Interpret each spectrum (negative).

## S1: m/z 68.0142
strong (>30%): 68.014 [C3H2NO- (precursor)] 50.004 [C3N-]
medium (5-30%): 65.594 59.131 56.793 48.819 43.930 42.124
-> C3H2NO-; most likely C3H3NO as [M-H]-. No structure assigned. This scan alone may not settle the call. Confidence 0.85. tR 18.4 min. Energy setting: 77.

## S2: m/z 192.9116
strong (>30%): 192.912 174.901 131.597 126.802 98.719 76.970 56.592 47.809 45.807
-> Reads as inorganic or metal-containing ion. This scan alone may not settle the call. Confidence 0.78. tR 18.4 min. Energy setting: 77.

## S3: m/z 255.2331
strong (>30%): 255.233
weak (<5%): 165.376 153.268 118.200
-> Ion formula C16H31O2-; adduct and structure open. This scan alone may not settle the call. tR 18.4 min. Energy setting: 77.

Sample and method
Organism or sample type: Escherichia coli
Acquired on: Thermo Orbitrap Exploris 240
This injection: dose: 4x MIC; time: 4 h; strain: clinical isolate; material: bacterial cell pellet
Title: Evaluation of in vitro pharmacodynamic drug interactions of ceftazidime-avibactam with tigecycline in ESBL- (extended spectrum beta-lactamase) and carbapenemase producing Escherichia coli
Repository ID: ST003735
